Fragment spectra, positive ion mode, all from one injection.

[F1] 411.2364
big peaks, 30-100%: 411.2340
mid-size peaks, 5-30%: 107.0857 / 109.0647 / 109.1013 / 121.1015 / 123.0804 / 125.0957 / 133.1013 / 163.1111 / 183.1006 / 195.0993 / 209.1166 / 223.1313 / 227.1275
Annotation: Small ions: 133.1013 C10H13+, 125.0957 C8H13O+, 123.0804 C8H11O+, 109.1013 C8H13+, 109.0647 C7H9O+, 107.0857 C8H11+. Eluted at 245 s.

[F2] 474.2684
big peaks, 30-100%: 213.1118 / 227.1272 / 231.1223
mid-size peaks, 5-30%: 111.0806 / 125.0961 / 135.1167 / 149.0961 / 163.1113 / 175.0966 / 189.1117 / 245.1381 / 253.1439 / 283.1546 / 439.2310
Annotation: Small ions: 163.1113 C11H15O+, 149.0961 C10H13O+, 135.1167 C10H15+, 125.0961 C8H13O+, 111.0806 C7H11O+. Eluted at 245 s.

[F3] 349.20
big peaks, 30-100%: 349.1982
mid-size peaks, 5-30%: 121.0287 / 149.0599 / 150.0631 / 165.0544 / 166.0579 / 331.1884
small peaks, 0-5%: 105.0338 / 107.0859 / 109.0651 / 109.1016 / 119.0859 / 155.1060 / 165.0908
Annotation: Small ions: 119.0859 C9H11+, 109.1016 C8H13+, 109.0651 C7H9O+, 107.0859 C8H11+. Eluted at 245 s.

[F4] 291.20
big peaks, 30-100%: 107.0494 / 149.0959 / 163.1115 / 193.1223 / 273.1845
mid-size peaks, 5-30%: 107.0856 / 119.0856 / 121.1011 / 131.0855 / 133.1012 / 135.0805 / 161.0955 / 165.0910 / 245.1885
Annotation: Not annotated. Eluted at 246 s.

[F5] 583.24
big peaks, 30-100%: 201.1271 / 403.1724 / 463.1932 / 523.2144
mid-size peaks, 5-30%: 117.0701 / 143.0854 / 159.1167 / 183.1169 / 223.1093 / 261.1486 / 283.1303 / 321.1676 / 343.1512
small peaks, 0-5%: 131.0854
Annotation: Small ions: 159.1167 C12H15+, 143.0854 C11H11+, 117.0701 C9H9+. Eluted at 246 s.

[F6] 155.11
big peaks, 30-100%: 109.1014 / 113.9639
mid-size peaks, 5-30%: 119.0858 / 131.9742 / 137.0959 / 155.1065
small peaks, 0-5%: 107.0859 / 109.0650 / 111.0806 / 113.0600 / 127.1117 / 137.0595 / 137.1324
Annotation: No confident match or formula. Eluted at 246 s.

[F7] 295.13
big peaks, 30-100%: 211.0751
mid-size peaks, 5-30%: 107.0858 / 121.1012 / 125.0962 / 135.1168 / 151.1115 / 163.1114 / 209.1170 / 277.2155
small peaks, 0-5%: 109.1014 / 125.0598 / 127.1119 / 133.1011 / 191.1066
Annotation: Small ions: 163.1114 C11H15O+, 151.1115 C10H15O+, 135.1168 C10H15+, 125.0962 C8H13O+, 107.0858 C8H11+. Eluted at 247 s.

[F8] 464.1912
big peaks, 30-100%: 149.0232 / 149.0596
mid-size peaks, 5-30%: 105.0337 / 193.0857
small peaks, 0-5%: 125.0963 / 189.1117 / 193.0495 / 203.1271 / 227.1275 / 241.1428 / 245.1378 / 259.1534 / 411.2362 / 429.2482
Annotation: Unassigned. Eluted at 248 s.

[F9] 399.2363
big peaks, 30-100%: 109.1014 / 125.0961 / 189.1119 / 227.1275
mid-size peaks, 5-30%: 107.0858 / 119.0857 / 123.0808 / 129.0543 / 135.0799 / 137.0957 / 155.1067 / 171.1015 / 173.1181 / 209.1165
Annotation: Small ions: 171.1015 C9H15O3+, 155.1067 C9H15O2+, 137.0957 C9H13O+, 129.0543 C6H9O3+, 125.0961 C8H13O+, 123.0808 C8H11O+, 119.0857 C9H11+, 109.1014 C8H13+, 107.0858 C8H11+. Eluted at 249 s.

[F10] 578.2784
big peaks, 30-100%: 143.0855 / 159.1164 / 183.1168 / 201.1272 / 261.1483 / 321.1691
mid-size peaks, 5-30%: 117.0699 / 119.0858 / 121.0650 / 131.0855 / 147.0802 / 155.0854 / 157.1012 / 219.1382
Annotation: Small ions: 159.1164 C12H15+, 157.1012 C12H13+, 155.0854 C12H11+, 143.0855 C11H11+, 131.0855 C10H11+, 121.0650 C8H9O+, 119.0858 C9H11+, 117.0699 C9H9+. Eluted at 250 s.

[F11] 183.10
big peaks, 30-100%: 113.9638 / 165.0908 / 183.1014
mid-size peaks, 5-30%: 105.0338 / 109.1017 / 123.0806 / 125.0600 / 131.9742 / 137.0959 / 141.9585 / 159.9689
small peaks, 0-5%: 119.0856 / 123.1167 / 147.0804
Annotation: Small ions: 137.0959 C9H13O+, 125.0600 C7H9O2+, 123.0806 C8H11O+. Eluted at 251 s.

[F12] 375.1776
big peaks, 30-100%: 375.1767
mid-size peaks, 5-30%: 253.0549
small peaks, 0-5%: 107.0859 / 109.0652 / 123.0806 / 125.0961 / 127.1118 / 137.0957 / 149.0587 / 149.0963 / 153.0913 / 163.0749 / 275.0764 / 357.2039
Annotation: Small ions: 153.0913 C9H13O2+, 149.0963 C10H13O+, 137.0957 C9H13O+, 127.1118 C8H15O+, 125.0961 C8H13O+, 123.0806 C8H11O+, 109.0652 C7H9O+, 107.0859 C8H11+. Eluted at 251 s.

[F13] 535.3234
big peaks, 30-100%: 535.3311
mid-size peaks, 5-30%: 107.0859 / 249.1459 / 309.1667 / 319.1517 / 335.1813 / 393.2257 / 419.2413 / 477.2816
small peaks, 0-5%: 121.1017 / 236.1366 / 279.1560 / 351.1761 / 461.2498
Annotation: Small ions: 107.0859 C8H11+. Eluted at 252 s.

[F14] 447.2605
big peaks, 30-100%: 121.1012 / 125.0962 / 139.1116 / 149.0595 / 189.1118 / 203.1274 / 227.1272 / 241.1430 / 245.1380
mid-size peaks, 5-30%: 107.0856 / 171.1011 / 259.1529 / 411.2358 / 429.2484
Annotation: Small ions: 171.1011 C9H15O3+, 139.1116 C9H15O+, 125.0962 C8H13O+, 107.0856 C8H11+. Eluted at 252 s.

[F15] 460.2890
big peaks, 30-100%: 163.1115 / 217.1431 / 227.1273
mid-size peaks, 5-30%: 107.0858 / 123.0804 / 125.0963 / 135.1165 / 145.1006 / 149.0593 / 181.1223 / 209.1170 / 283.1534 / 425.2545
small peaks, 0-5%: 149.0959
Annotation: Small ions: 163.1115 C11H15O+, 145.1006 C11H13+, 135.1165 C10H15+, 125.0963 C8H13O+, 123.0804 C8H11O+, 107.0858 C8H11+. Eluted at 252 s.

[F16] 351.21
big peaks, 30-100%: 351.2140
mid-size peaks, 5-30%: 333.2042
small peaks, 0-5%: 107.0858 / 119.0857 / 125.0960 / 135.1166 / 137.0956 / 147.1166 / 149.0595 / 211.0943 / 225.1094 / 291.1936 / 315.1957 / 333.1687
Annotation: Small ions: 147.1166 C11H15+, 137.0956 C9H13O+, 135.1166 C10H15+, 125.0960 C8H13O+, 119.0857 C9H11+, 107.0858 C8H11+. Eluted at 253 s.

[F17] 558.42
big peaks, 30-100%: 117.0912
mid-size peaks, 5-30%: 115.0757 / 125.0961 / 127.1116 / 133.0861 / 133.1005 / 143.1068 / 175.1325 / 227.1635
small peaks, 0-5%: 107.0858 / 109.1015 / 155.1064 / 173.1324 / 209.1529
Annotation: Small ions: 143.1068 C8H15O2+, 133.1005 C10H13+, 133.0861 C6H13O3+, 127.1116 C8H15O+, 125.0961 C8H13O+, 117.0912 C6H13O2+, 115.0757 C6H11O2+. Eluted at 253 s.

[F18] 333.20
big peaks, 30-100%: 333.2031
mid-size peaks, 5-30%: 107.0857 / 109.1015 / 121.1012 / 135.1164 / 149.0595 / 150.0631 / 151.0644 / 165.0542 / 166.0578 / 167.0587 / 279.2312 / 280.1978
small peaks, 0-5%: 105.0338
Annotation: Small ions: 135.1164 C10H15+, 109.1015 C8H13+, 107.0857 C8H11+. Eluted at 253 s.

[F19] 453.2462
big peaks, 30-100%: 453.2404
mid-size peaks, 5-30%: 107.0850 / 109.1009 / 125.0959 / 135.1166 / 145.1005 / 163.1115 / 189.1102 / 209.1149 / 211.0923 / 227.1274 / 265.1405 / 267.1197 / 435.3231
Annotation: The ion at 227.1274 would be the monomer if this is a proton-bound dimer. Small ions: 163.1115 C11H15O+, 145.1005 C11H13+, 135.1166 C10H15+, 125.0959 C8H13O+, 109.1009 C8H13+, 107.0850 C8H11+. Eluted at 254 s.

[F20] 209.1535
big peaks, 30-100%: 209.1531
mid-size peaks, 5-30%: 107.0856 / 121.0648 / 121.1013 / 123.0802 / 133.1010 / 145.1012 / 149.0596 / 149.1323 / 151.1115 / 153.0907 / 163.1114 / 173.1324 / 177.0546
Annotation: Small ions: 163.1114 C11H15O+, 151.1115 C10H15O+, 149.1323 C11H17+, 133.1010 C10H13+, 123.0802 C8H11O+, 121.0648 C8H9O+, 107.0856 C8H11+. Eluted at 254 s.

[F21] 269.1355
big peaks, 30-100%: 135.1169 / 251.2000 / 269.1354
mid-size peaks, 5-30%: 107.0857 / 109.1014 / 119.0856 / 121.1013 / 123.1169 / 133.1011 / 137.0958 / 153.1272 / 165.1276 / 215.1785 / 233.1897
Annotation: Small ions: 153.1272 C10H17O+, 133.1011 C10H13+, 123.1169 C9H15+, 119.0856 C9H11+, 109.1014 C8H13+, 107.0857 C8H11+. Eluted at 254 s.

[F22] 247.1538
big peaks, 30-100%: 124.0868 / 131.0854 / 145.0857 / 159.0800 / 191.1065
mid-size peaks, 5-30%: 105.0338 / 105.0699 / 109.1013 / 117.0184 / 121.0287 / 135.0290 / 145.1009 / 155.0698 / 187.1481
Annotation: Small ions: 145.0857 C7H13O3+, 124.0868 C6H10N3+, 117.0184 C4H5O4+, 109.1013 C8H13+. Eluted at 254 s.

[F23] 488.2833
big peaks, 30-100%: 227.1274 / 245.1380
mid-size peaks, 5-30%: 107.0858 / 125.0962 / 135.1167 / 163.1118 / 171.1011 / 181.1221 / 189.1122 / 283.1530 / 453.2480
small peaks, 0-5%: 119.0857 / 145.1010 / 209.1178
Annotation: Small ions: 171.1011 C9H15O3+, 163.1118 C11H15O+, 135.1167 C10H15+, 125.0962 C8H13O+, 107.0858 C8H11+. Eluted at 255 s.

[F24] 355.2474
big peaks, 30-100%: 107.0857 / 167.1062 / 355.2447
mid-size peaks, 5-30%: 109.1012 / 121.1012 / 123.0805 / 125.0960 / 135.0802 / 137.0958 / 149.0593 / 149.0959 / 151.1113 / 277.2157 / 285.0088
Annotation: Small ions: 151.1113 C10H15O+, 149.0959 C10H13O+, 137.0958 C9H13O+, 135.0802 C9H11O+, 125.0960 C8H13O+, 123.0805 C8H11O+, 109.1012 C8H13+, 107.0857 C8H11+. Eluted at 255 s.

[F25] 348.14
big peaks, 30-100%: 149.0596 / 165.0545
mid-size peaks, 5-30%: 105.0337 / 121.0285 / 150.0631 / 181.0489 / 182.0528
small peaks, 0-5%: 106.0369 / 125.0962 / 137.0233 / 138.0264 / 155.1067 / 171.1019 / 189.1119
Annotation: Unknown. Eluted at 255 s.

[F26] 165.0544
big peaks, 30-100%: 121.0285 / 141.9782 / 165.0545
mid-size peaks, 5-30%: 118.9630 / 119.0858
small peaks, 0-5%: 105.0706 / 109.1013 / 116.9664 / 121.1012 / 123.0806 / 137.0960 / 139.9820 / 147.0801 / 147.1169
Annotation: Unassigned. Eluted at 255 s.

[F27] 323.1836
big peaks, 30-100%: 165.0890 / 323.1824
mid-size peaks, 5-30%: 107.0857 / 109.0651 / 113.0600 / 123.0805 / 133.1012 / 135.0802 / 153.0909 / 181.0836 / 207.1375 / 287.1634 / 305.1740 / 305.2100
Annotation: Small ions: 135.0802 C9H11O+, 133.1012 C10H13+, 123.0805 C8H11O+, 113.0600 C6H9O2+, 109.0651 C7H9O+, 107.0857 C8H11+. Eluted at 256 s.

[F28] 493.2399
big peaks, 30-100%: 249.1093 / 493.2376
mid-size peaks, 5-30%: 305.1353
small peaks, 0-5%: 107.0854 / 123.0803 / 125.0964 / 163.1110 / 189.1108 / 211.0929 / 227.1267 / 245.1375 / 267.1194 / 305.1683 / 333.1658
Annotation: Not annotated. Eluted at 256 s.

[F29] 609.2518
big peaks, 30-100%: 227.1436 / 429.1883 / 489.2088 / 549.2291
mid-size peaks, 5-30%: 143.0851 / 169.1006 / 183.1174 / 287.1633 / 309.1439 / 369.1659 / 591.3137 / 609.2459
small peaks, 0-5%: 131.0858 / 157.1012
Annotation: Small ions: 169.1006 C13H13+, 143.0851 C11H11+. Eluted at 256 s.

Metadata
Listed for the study as a whole: Homo sapiens, Felis catus
Mass spectrometer: qExactive
Study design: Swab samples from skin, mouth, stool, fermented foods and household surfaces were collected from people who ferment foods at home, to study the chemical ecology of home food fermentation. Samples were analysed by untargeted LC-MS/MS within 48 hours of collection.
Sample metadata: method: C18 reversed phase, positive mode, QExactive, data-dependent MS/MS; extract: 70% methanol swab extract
Data set: Fermentation Festival Samples GNPS
Keywords: Fermentation
Repository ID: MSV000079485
